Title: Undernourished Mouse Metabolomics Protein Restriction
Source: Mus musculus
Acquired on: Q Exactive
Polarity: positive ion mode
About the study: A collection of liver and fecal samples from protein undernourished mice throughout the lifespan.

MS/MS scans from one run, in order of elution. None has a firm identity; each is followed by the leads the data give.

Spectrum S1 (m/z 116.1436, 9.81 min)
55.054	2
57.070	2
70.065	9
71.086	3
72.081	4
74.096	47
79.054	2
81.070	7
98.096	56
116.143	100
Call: Ion C7H18N+, likely [M+H]+ of C7H17N; structure open.

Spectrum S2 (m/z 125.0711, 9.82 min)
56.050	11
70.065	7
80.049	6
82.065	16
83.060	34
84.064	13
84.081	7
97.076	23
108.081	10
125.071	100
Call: Ion C6H9N2O+, likely [M+H]+ of C6H8N2O; structure open.
Assigned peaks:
- 125.071 precursor
- 97.076 C5H9N2+ (CO lost)
- 83.060 C4H7N2+ (C2H2O lost)
- 82.065 C5H8N+ (HNCO lost)
- 80.049 C5H6N+ (CH3NO lost)
- 70.065 C4H8N+ (C2HNO lost)
- 56.050 C3H6N+ (C3H3NO lost)

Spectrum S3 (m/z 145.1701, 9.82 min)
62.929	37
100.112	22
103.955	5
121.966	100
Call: Ion C8H21N2+, likely [M+H]+ of C8H20N2; structure open. Much of the strong signal is not assigned to this ion.

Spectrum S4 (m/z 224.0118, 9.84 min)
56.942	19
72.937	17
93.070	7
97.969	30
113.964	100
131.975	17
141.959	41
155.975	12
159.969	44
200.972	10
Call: Reads as inorganic or metal-containing ion.

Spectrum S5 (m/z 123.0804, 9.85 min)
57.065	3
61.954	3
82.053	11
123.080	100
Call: Ion formula C8H11O+; adduct and structure open.

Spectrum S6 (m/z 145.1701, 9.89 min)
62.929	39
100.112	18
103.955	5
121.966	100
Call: Ion C8H21N2+, likely [M+H]+ of C8H20N2; structure open. Much of the strong signal is not assigned to this ion.

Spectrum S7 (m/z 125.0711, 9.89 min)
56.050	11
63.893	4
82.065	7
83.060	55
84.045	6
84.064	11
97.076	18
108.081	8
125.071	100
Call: Ion C6H9N2O+, likely [M+H]+ of C6H8N2O; structure open.
Assigned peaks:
- 125.071 precursor
- 97.076 C5H9N2+ (CO lost)
- 84.045 C4H6NO+ (C2H3N lost)
- 83.060 C4H7N2+ (C2H2O lost)
- 82.065 C5H8N+ (HNCO lost)
- 56.050 C3H6N+ (C3H3NO lost)

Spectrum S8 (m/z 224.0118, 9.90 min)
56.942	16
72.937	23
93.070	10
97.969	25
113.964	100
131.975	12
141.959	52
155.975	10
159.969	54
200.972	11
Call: Reads as inorganic or metal-containing ion.

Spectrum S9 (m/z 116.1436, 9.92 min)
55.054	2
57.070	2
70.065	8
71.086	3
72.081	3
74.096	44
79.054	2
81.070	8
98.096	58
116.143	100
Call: Ion C7H18N+, likely [M+H]+ of C7H17N; structure open.

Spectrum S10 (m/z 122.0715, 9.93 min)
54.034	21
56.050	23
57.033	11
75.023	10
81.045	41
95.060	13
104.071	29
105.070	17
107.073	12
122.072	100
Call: Best ion formula, uncertain: C6H8N3+.
Assigned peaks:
- 122.072 precursor
- 95.060 C5H7N2+ (HCN lost)
- 81.045 C4H5N2+ (C2H3N lost)
- 56.050 C3H6N+ (C3H2N2 lost)
- 54.034 C3H4N+ (C3H4N2 lost)

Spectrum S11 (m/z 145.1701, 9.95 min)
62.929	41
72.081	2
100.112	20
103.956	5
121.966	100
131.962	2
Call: Ion C8H21N2+, likely [M+H]+ of C8H20N2; structure open. Much of the strong signal is not assigned to this ion.

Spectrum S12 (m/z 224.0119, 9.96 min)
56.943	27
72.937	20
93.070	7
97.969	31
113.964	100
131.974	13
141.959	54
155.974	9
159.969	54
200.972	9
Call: Reads as inorganic or metal-containing ion.

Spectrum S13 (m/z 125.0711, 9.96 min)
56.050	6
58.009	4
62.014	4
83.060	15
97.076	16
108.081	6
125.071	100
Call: Ion C6H9N2O+, likely [M+H]+ of C6H8N2O; structure open.
Assigned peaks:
- 125.071 precursor
- 97.076 C5H9N2+ (CO lost)
- 83.060 C4H7N2+ (C2H2O lost)
- 56.050 C3H6N+ (C3H3NO lost)

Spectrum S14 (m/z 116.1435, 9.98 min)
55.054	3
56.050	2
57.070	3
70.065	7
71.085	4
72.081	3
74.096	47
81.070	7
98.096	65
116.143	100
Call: Ion C7H18N+, likely [M+H]+ of C7H17N; structure open.

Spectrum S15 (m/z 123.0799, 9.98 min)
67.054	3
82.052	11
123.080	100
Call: Best ion formula, uncertain: C8H11O+. This scan alone may not settle the call.
